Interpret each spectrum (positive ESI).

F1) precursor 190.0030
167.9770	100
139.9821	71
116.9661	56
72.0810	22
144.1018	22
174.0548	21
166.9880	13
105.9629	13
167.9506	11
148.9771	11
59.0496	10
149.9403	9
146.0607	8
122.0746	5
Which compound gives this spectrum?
Likely inorganic or metal-containing ion. Estimated probability 0.80. RT = 1.4 min

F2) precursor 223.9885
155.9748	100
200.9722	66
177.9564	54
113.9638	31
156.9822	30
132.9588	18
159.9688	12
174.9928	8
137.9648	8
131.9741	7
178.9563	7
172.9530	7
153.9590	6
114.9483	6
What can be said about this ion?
Likely inorganic or metal-containing ion. Estimated probability 0.80. RT = 1.4 min

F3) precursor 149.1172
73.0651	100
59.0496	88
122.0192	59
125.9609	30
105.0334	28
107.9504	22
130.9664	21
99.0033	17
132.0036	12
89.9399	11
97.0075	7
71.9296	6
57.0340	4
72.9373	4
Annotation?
C7H17O3+; most likely C7H16O3 as [M+H]+. No structure assigned. RT = 1.3 min

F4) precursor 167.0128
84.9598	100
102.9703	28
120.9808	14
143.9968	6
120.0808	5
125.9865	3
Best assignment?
Likely inorganic or metal-containing ion. Estimated probability 0.80. RT = 1.2 min

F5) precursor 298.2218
89.0598	100	C4H9O2+
253.1643	71	C11H25O6+ loss of C2H7N
133.0859	41	C6H13O3+
195.1227	28	C8H19O5+
177.1122	20
151.0966	17	C6H15O4+
147.1017	10	C7H15O3+
103.0753	8	C5H11O2+
59.0496	6	C3H7O+
107.0701	5	C4H11O3+
87.0441	5	C4H7O2+
254.1681	4
235.1545	3
191.1274	3
What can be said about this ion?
Tentative composition C13H32NO6+. Estimated probability 0.61. RT = 1.5 min

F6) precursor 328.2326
283.1747	100	C12H27O7+ loss of C2H7N
89.0597	98	C4H9O2+
133.0860	63	C6H13O3+
177.1122	35	C8H17O4+
110.0713	7
195.1219	4	C8H19O5+
193.8745	3
66.0105	3
120.0806	3
140.1170	3
79.9298	3
What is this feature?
[M+NH4]+ of C14H30O7; best candidate, uncertain: CCOCCOCCOCCOCCOCCOCCO. Likely class: Organooxygen compounds. Estimated probability 0.63. RT = 1.3 min.
Candidates for C14H30O7 [M+NH4]+, with the chance of each: CCOCCOCCOCCOCCOCCOCCO, p=0.63; something else, p=0.37

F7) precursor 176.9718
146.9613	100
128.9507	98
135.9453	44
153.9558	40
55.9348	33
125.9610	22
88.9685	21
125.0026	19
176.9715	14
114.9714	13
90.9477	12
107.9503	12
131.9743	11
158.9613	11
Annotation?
Likely inorganic or metal-containing ion. Estimated probability 0.80. RT = 1.1 min

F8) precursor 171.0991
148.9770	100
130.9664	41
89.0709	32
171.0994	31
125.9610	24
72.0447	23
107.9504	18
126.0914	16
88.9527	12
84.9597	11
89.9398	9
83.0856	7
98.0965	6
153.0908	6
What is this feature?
The ion is C7H16NaO3+. This ion alone may not settle the call. Some main peaks are unassigned, so the spectrum may be mixed. RT = 1.3 min

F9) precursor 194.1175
194.1175	100	precursor
135.0439	53	C8H7O2+ loss of C3H9N
58.0656	16	C3H8N+
89.0598	3
188.9245	3
170.9730	3
176.9721	2
107.0492	2
146.9621	2
170.9139	1
138.0659	1
149.0594	1
142.9780	1
139.1230	1
Best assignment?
[M]+ of C11H16NO2; best candidate, uncertain: (4-carboxyphenyl)methyl-trimethylazanium, C[N+](C)(C)Cc1ccc(C(=O)O)cc1. Estimated probability 0.56. RT = 1.2 min.
Candidates for C11H16NO2 [M]+, with the chance of each: (4-carboxyphenyl)methyl-trimethylazanium, C[N+](C)(C)Cc1ccc(C(=O)O)cc1, p=0.56; (3-carboxyphenyl)methyl-trimethylazanium, C[N+](C)(C)Cc1cccc(C(=O)O)c1, p=0.06; something else, p=0.38

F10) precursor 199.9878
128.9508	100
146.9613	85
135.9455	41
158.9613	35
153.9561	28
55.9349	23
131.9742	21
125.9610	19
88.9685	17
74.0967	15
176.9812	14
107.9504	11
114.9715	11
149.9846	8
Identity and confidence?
Likely inorganic or metal-containing ion. Estimated probability 0.80. RT = 1.2 min

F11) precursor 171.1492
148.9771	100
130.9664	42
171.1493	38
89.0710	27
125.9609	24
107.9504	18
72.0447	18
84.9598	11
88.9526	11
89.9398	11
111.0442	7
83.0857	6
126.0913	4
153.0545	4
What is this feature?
Tentative composition C9H19N2O+. Some main peaks are unassigned, so the spectrum may be mixed. RT = 1.2 min

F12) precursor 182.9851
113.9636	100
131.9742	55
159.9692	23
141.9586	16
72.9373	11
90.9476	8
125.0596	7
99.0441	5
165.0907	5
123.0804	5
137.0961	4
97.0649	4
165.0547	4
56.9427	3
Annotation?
Likely inorganic or metal-containing ion. Estimated probability 0.80. RT = 1.3 min

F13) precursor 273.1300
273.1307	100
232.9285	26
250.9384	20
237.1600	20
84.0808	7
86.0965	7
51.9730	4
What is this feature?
Likely inorganic or metal-containing ion. A better scan would help confirm this. Estimated probability 0.78. RT = 1.2 min

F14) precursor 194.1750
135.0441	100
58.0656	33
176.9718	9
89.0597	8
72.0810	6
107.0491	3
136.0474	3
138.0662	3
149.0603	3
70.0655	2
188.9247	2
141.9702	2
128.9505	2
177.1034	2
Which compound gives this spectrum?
Tentative composition C9H24NO3+. This spectrum alone may not be enough to confirm it. RT = 1.4 min

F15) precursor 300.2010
89.0597	100	C4H9O2+
133.0858	51	C6H13O3+
283.1746	33	C12H27O7+ loss of NH3
177.1123	13
107.0702	3
Annotation?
[M+NH4]+ of C12H26O7; best candidate, uncertain: Hexaethylene glycol, OCCOCCOCCOCCOCCOCCO. Likely class: Organooxygen compounds. Estimated probability 0.62. RT = 1.3 min.
Candidates for C12H26O7 [M+NH4]+, with the chance of each: Hexaethylene glycol, OCCOCCOCCOCCOCCOCCO, p=0.62; something else, p=0.38

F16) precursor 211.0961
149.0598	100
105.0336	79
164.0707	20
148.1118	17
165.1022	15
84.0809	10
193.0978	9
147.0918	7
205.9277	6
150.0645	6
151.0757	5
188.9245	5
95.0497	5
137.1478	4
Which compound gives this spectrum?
By mass alone: 165.1022 C9H13N2O+, 151.0757 C9H11O2+, 148.1118 C10H14N+, 147.0918 C9H11N2+. No formula scored well. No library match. RT = 1.5 min

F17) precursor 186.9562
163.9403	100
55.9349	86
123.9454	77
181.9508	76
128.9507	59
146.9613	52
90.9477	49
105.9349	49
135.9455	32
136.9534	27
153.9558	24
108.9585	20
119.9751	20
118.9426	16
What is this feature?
Likely inorganic or metal-containing ion. Estimated probability 0.80. RT = 1.5 min

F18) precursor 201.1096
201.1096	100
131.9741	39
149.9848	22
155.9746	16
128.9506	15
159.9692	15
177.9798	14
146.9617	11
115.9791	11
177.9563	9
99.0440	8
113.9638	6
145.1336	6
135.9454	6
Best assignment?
Likely inorganic or metal-containing ion. Estimated probability 0.80. RT = 1.2 min

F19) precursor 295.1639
86.0966	100	C5H12N+
70.0654	27	C4H8N+
295.1635	27	precursor
166.0860	11	C9H12NO2+
120.0809	9	C8H10N+
160.1292	8
84.0808	8	C5H10N+
73.8823	7
165.0541	7	C9H9O3+
106.1187	7
69.9638	7
69.9009	6
157.8356	5
What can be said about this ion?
[M+H]+ of C15H22N2O4; a weak lead is H-Leu-Tyr-OH, CC(C)CC(N)C(=O)NC(Cc1ccc(O)cc1)C(=O)O or something close to it. Likely class: Carboxylic acids and derivatives. Estimated probability 0.58. RT = 1.1 min.
Candidates for C15H22N2O4 [M+H]+, with the chance of each: H-Leu-Tyr-OH, CC(C)CC(N)C(=O)NC(Cc1ccc(O)cc1)C(=O)O, p=0.36; Ile-Tyr, CCC(C)C(N)C(=O)NC(Cc1ccc(O)cc1)C(=O)O, p=0.07; CC(C)CC(N)C(=O)OC(=O)C(N)Cc1ccc(O)cc1, p=0.05; something else, p=0.52

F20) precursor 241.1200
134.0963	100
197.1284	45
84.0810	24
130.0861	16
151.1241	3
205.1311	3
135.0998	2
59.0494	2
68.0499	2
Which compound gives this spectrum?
By mass alone: 134.0963 C9H12N+, 130.0861 C6H12NO2+, 84.0810 C5H10N+. Possible markers: 84.0810 (lysine or pipecolate immonium). No formula scored well. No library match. RT = 1.2 min

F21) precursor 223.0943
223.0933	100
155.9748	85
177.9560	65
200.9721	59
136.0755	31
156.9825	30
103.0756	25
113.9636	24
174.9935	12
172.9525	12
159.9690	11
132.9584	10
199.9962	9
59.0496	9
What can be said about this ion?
Tentative composition C10H16NaO4+. This ion alone may not settle the call. Some main peaks are unassigned, so the spectrum may be mixed. RT = 1.2 min

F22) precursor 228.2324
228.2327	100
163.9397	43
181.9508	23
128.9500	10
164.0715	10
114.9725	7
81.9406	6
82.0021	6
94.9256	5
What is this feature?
Likely inorganic or metal-containing ion. Estimated probability 0.80. RT = 1.6 min

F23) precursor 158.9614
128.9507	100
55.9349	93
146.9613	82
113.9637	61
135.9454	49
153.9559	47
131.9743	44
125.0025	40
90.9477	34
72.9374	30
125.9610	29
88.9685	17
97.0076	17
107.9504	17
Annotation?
Likely inorganic or metal-containing ion. Estimated probability 0.80. RT = 1.1 min

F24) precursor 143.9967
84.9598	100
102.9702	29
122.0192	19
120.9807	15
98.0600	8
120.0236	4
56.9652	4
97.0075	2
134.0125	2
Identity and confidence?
Likely inorganic or metal-containing ion. Estimated probability 0.80. RT = 1.2 min

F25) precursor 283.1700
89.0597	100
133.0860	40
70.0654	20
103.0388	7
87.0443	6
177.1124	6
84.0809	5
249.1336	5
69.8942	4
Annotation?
By mass alone: 133.0860 C6H13O3+, 89.0597 C4H9O2+, 87.0443 C4H7O2+, 84.0809 C5H10N+, 70.0654 C4H8N+. Possible markers: 133.0860 (polyethylene glycol unit), 89.0597 (polyethylene glycol unit), 70.0654 (proline immonium). No formula scored well. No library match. RT = 1.3 min

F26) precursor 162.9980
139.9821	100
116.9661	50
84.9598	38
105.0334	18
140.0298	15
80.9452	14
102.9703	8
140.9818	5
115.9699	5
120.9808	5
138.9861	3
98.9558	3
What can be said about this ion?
Likely inorganic or metal-containing ion. A better scan would help confirm this. Estimated probability 0.78. RT = 1.2 min

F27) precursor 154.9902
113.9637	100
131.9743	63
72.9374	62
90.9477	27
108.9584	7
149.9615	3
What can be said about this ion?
Likely inorganic or metal-containing ion. Estimated probability 0.80. RT = 1.5 min

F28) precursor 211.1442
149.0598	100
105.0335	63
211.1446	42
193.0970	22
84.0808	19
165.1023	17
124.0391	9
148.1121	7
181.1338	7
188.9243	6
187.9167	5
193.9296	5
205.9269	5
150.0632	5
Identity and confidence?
Tentative composition C11H19N2O2+. RT = 1.5 min

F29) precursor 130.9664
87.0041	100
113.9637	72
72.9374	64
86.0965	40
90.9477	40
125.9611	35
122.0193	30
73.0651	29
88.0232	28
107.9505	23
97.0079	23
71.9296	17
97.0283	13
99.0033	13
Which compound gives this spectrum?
Reads as iron adduct ion (FeC2H5NO2+). Estimated probability 0.97. RT = 1.4 min

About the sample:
Organism: Homo sapiens
Mass spectrometer: Q Exactive
Study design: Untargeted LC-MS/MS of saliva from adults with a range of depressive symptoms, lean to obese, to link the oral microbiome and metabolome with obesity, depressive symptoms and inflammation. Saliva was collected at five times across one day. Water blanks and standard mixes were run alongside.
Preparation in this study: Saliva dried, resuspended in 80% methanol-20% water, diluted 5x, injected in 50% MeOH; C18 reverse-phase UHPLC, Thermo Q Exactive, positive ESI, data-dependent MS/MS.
Time: 12:00 h
Extract: 80% methanol
Material: saliva
Project: SEED - Saliva Dataset
Tags: saliva, human, SEED
